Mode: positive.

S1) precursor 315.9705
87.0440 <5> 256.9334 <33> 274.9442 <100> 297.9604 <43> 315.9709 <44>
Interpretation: Reads as inorganic or metal-containing ion. (p = 0.80). Retention 1.5 min.

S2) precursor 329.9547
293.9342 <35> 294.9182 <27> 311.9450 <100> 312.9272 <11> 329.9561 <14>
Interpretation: Reads as inorganic or metal-containing ion. (p = 0.80). Retention 1.6 min.

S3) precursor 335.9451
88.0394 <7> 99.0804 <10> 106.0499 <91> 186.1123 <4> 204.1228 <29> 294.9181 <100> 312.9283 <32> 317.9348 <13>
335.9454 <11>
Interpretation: Reads as inorganic or metal-containing ion. (p = 0.80). Retention 1.6 min.

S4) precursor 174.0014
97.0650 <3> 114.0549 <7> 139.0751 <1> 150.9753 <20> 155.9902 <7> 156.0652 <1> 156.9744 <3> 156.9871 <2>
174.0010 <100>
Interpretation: Mass differences fit NH3 to 156.9744, H2O to 155.9902. Retention 1.8 min.

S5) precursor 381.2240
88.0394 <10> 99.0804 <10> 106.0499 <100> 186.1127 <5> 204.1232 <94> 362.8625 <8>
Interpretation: Formula candidates: C16H33N2O8+ (score 0.09, explains 73%). Small ions: 106.0499 C3H8NO3+, 99.0804 C6H11O+, 88.0394 C3H6NO2+. Retention 1.9 min.

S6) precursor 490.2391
85.0285 <81>[C4H5O2+] 87.0441 <9>[C4H7O2+] 97.0285 <14>[C5H5O2+] 103.0389 <5>[C4H7O3+] 106.0498 <5>[C3H8NO3+] 115.0388 <18>[C5H7O3+] 133.0495 <7>[C5H9O4+] 175.0596 <8>[C7H11O5+]
204.1235 <6>[C9H18NO4+] 219.0864 <100>[C9H15O6+]
Interpretation: Ion formula probably C21H36N3O10+. (p = 0.51). Retention 2.0 min.

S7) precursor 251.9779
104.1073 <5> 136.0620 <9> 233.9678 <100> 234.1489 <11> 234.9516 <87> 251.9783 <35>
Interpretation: Reads as inorganic or metal-containing ion. (p = 0.80). Retention 2.0 min.

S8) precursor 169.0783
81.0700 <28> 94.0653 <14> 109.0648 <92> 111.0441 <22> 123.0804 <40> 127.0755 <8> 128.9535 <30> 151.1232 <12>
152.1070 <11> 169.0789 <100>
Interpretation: Small ions: 94.0653 C6H8N+, 81.0700 C6H9+. Retention 2.1 min.

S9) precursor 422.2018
85.0285 <100>[C4H5O2+] 87.0441 <10>[C4H7O2+] 97.0284 <17>[C5H5O2+] 106.0499 <10>[C3H8NO3+] 115.0390 <21>[C5H7O3+] 133.0495 <7>[C5H9O4+] 175.0601 <7>[C7H11O5+] 219.0864 <42>[C9H15O6+]
Interpretation: C18H32NO10+; most likely C18H31NO10 as [M+H]+. No structure assigned. This ion alone may not settle the call. (p = 0.72). Retention 2.1 min.

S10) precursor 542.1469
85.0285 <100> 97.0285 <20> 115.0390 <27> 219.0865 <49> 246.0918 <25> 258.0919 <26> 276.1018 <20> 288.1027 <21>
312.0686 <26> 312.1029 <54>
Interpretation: Formula candidates: C27H28NO9S+ (score 0.12, explains 100%). Small ions: 115.0390 C5H7O3+, 97.0285 C5H5O2+, 85.0285 C4H5O2+. Retention 2.1 min.

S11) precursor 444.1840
85.0285 <52>[C4H5O2+] 115.0390 <8>[C5H7O3+] 128.0318 <9>[C3H7NNaO3+] 197.0420 <6>[C7H10NaO5+] 208.0944 <27>[C9H15NNaO3+] 226.1050 <73>[C9H17NNaO4+] 241.0682 <26>[C9H14NaO6+] 259.0789 <50>[C9H16NaO7+ (loss of C9H15NO3)]
346.1109 <16>[C12H21NNaO9+ (loss of C6H10O)] 444.1841 <100>[C18H31NNaO10+ (precursor)]
Interpretation: C18H31NNaO10+; most likely C18H31NO10 as [M+Na]+. No structure assigned. (p = 0.78). Retention 2.2 min.

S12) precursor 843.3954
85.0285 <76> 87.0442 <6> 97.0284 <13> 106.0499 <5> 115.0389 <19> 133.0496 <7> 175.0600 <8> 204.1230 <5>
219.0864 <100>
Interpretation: Small ions: 133.0496 C5H9O4+, 115.0389 C5H7O3+, 97.0284 C5H5O2+, 87.0442 C4H7O2+, 85.0285 C4H5O2+. Retention 2.2 min.

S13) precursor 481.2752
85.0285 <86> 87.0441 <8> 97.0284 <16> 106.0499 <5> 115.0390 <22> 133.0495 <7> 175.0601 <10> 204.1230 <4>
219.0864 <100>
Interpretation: Small ions: 115.0390 C5H7O3+, 106.0499 C3H8NO3+, 97.0284 C5H5O2+, 87.0441 C4H7O2+, 85.0285 C4H5O2+. Retention 2.2 min.

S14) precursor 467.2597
85.0285 <91>[C4H5O2+] 87.0441 <9>[C4H7O2+] 97.0285 <16>[C5H5O2+] 106.0499 <4>[C3H8NO3+] 115.0390 <22>[C5H7O3+] 133.0495 <7>[C5H9O4+] 175.0601 <10>[C7H11O5+] 204.1231 <5>[C9H18NO4+]
219.0864 <100>[C9H15O6+] 431.8913 <7>
Interpretation: Ion formula probably C20H39N2O10+. (p = 0.65). Retention 2.2 min.

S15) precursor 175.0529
85.0285 <13>[C4H5O2+ (loss of C2H6N2S)] 96.9951 <6> 147.0220 <5>[C4H7N2O2S+ (loss of C2H4)] 157.0429 <100>[C6H9N2OS+ (loss of H2O)] 175.0533 <22>[C6H11N2O2S+ (precursor)]
Interpretation: C6H11N2O2S+; most likely C6H10N2O2S as [M+H]+. No structure assigned. (p = 0.78). Retention 2.3 min.

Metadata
Acquired on: Q Exactive
Method: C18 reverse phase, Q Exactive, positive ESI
Run type: blank
Study: Lab ETNP 2017 and 2018
